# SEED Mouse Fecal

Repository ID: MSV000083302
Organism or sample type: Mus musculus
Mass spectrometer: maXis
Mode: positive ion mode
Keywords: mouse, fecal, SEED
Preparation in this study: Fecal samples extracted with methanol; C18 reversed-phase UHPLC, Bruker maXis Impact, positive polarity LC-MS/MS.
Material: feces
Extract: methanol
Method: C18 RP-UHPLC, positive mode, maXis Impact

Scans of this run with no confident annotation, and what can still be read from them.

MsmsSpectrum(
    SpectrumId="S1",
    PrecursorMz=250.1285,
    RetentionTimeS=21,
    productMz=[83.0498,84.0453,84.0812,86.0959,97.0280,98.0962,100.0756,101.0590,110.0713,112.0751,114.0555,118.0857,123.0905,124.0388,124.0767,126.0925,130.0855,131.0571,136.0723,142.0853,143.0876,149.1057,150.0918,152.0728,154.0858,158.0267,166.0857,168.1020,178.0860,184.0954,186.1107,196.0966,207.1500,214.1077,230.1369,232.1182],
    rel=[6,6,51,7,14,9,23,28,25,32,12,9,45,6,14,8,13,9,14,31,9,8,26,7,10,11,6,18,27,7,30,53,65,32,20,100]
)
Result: C10H20NO6+; most likely C10H19NO6 as [M+H]+. No structure assigned.
Possible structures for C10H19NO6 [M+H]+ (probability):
- O=C(O)CCCCNCC(=O)C(O)C(O)CO (in silico) (0.13)
- none of these (0.87)
Peaks:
- m/z 83.0498 C5H7O+
- m/z 84.0453 C4H6NO+
- m/z 84.0812 C5H10N+
- m/z 86.0959 C5H12N+
- m/z 97.0280 C5H5O2+
- m/z 98.0962 C6H12N+
- m/z 100.0756 C5H10NO+
- m/z 101.0590 C5H9O2+
- m/z 112.0751 C6H10NO+
- m/z 114.0555 C5H8NO2+
- m/z 118.0857 C5H12NO2+
- m/z 124.0388 C6H6NO2+
- m/z 124.0767 C7H10NO+
- m/z 126.0925 C7H12NO+
- m/z 130.0855 C6H12NO2+
- m/z 142.0853 C7H12NO2+
- m/z 150.0918 C9H12NO+
- m/z 154.0858 C8H12NO2+
- m/z 166.0857 C9H12NO2+
- m/z 168.1020 C9H14NO2+
- m/z 178.0860 C10H12NO2+
- m/z 184.0954 C9H14NO3+
- m/z 186.1107 C9H16NO3+
- m/z 196.0966 C10H14NO3+
- m/z 214.1077 C10H16NO4+
- m/z 232.1182 C10H18NO5+

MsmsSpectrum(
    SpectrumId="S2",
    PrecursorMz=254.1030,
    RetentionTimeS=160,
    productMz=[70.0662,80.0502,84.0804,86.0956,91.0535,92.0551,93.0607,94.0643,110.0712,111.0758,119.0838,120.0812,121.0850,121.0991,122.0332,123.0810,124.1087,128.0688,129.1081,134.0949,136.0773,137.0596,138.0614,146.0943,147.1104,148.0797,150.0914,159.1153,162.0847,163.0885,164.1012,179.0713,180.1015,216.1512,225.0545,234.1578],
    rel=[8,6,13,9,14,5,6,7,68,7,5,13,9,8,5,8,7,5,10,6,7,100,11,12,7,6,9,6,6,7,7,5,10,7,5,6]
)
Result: C12H16NO5+; most likely C12H15NO5 as [M+H]+. No structure assigned. A better scan would help confirm this.
Peaks:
- m/z 70.0662 C4H8N+
- m/z 80.0502 C5H6N+
- m/z 84.0804 C5H10N+
- m/z 86.0956 C5H12N+
- m/z 91.0535 C7H7+
- m/z 94.0643 C6H8N+
- m/z 119.0838 C9H11+
- m/z 120.0812 C8H10N+
- m/z 123.0810 C8H11O+
- m/z 128.0688 C6H10NO2+
- m/z 134.0949 C9H12N+
- m/z 137.0596 C8H9O2+
- m/z 150.0914 C9H12NO+
- m/z 179.0713 C10H11O3+
- m/z 180.1015 C10H14NO2+

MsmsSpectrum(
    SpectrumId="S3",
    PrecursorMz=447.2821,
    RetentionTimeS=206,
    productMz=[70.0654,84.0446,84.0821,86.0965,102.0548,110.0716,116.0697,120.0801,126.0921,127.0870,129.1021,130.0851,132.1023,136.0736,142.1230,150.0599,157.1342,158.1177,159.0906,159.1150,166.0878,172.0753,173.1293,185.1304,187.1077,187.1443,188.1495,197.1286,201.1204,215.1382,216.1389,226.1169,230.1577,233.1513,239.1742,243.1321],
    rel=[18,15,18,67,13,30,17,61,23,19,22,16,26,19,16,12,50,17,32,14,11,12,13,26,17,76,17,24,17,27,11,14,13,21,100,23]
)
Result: Fragments with one fitting formula: 157.1342 C8H17N2O+, 126.0921 C7H12NO+, 116.0697 C5H10NO2+, 102.0548 C4H8NO2+, 86.0965 C5H12N+, 84.0821 C5H10N+, 84.0446 C4H6NO+, 70.0654 C4H8N+. Possible markers: 86.0965 (leucine or isoleucine immonium), 84.0821 (lysine or pipecolate immonium), 84.0446 (glutamate or glutamine fragment). Candidate ion formulas, none certain: C25H39N2O5+ (score 0.12, explains 100%).

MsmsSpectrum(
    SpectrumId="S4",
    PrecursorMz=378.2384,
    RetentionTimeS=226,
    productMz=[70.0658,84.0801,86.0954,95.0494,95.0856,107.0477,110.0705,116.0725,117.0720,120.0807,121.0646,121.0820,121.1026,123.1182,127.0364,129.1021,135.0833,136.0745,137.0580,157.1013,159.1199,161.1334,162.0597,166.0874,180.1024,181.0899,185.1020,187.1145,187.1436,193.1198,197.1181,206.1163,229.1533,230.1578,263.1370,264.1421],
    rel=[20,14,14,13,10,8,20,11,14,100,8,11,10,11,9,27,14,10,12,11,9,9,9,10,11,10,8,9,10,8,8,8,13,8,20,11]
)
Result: Tentative composition C20H32N3O4+.
Peaks:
- m/z 70.0658 C4H8N+
- m/z 84.0801 C5H10N+
- m/z 86.0954 C5H12N+
- m/z 95.0494 C6H7O+
- m/z 95.0856 C7H11+
- m/z 107.0477 C7H7O+
- m/z 110.0705 C5H8N3+
- m/z 120.0807 C8H10N+
- m/z 121.0646 C8H9O+
- m/z 129.1021 C6H13N2O+
- m/z 136.0745 C8H10NO+
- m/z 157.1013 C12H13+
- m/z 161.1334 C12H17+
- m/z 166.0874 C9H12NO2+
- m/z 180.1024 C10H14NO2+
- m/z 187.1436 C9H19N2O2+
- m/z 197.1181 C11H17O3+
- m/z 206.1163 C12H16NO2+
- m/z 229.1533 C11H21N2O3+
- m/z 263.1370 C14H19N2O3+

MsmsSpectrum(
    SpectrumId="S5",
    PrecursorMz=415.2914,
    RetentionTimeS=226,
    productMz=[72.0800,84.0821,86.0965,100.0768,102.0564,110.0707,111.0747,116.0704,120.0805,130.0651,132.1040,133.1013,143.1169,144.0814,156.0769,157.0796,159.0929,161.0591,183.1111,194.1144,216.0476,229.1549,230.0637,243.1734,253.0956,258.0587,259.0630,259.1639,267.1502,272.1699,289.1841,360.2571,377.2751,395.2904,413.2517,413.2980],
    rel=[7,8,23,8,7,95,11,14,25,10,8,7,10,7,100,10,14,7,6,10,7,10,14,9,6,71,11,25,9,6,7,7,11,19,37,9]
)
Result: Fragments with one fitting formula: 133.1013 C10H13+, 130.0651 C9H8N+, 120.0805 C8H10N+, 116.0704 C5H10NO2+, 100.0768 C5H10NO+, 86.0965 C5H12N+, 84.0821 C5H10N+, 72.0800 C4H10N+. Possible markers: 120.0805 (phenylalanine immonium), 86.0965 (leucine or isoleucine immonium).

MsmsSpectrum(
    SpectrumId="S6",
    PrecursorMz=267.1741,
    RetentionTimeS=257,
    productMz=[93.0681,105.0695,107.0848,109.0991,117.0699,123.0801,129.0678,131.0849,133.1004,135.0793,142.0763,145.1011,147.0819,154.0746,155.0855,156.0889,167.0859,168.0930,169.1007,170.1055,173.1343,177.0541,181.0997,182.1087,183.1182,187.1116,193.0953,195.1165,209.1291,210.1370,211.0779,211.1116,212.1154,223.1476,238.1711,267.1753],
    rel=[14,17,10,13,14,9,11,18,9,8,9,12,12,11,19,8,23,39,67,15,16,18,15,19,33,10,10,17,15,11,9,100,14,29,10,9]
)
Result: Tentative composition C19H23O+.
Possible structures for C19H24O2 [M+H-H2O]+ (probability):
- Methyltrienolone, CC1(O)CCC2C3CCC4=CC(=O)CCC4=C3C=CC21C (0.23)
- CC(C=CC=C(C)C=CC1=C(C)C(=O)CC1(C)C)=CC=O (0.05)
- 3,7,15-trimethylhexadeca-2,4,6,8,10,12,14-heptaenoic acid, CC(C)=CC=CC=CC=CC(C)=CC=CC(C)=CC(=O)O (0.04)
- none of these (0.68)
Peaks:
- m/z 93.0681 C7H9+
- m/z 105.0695 C8H9+
- m/z 107.0848 C8H11+
- m/z 117.0699 C9H9+
- m/z 123.0801 C8H11O+
- m/z 129.0678 C10H9+
- m/z 131.0849 C10H11+
- m/z 133.1004 C10H13+
- m/z 135.0793 C9H11O+
- m/z 145.1011 C11H13+
- m/z 155.0855 C12H11+
- m/z 167.0859 C13H11+
- m/z 169.1007 C13H13+
- m/z 181.0997 C14H13+
- m/z 187.1116 C13H15O+
- m/z 195.1165 C15H15+
- m/z 211.1116 C15H15O+
- m/z 223.1476 C17H19+
- m/z 267.1753 C19H23O+ (precursor)

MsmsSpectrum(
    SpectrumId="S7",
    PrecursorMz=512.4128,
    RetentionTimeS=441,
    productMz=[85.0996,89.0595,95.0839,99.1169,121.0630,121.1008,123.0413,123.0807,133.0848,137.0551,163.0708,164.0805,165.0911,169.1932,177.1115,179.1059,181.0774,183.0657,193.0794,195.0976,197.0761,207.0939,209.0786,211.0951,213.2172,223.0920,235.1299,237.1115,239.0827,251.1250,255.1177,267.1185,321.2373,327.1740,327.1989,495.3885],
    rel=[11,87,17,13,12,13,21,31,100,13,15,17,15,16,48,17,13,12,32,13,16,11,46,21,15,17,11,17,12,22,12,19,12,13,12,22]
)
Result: Tentative composition C26H58NO8+.
Possible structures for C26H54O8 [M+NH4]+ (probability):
- Dodecylheptaglycol, CCCCCCCCCCCCOCCOCCOCCOCCOCCOCCOCCO (0.40)
- none of these (0.60)
Peaks:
- m/z 85.0996 C6H13+
- m/z 89.0595 C4H9O2+
- m/z 95.0839 C7H11+
- m/z 99.1169 C7H15+
- m/z 121.0630 C8H9O+
- m/z 121.1008 C9H13+
- m/z 123.0807 C8H11O+
- m/z 133.0848 C6H13O3+
- m/z 165.0911 C10H13O2+
- m/z 169.1932 C12H25+
- m/z 177.1115 C8H17O4+
- m/z 179.1059 C11H15O2+
- m/z 183.0657 C9H11O4+
- m/z 211.0951 C11H15O4+
- m/z 235.1299 C14H19O3+
- m/z 327.1989 C14H31O8+
- m/z 495.3885 C26H55O8+

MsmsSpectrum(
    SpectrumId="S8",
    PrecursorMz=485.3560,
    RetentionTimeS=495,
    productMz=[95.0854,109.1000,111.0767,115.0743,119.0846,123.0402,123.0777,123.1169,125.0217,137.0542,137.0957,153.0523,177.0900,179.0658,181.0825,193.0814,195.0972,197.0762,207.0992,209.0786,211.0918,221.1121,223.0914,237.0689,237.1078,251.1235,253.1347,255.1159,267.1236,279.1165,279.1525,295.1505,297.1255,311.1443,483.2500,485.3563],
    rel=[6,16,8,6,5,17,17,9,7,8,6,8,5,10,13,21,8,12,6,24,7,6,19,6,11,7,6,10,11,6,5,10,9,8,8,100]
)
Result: Fragments with one fitting formula: 123.1169 C9H15+, 95.0854 C7H11+.

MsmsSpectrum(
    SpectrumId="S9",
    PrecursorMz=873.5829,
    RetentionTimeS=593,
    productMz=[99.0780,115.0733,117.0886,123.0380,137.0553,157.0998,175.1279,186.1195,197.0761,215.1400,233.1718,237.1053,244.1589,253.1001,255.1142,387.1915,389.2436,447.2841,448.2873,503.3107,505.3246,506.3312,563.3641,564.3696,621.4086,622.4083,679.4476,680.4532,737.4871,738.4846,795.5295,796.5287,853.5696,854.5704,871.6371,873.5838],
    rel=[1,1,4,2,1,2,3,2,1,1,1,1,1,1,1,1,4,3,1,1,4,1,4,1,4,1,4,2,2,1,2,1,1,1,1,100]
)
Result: Losses from the precursor: HF to 853.5696, C6H6 to 795.5295.

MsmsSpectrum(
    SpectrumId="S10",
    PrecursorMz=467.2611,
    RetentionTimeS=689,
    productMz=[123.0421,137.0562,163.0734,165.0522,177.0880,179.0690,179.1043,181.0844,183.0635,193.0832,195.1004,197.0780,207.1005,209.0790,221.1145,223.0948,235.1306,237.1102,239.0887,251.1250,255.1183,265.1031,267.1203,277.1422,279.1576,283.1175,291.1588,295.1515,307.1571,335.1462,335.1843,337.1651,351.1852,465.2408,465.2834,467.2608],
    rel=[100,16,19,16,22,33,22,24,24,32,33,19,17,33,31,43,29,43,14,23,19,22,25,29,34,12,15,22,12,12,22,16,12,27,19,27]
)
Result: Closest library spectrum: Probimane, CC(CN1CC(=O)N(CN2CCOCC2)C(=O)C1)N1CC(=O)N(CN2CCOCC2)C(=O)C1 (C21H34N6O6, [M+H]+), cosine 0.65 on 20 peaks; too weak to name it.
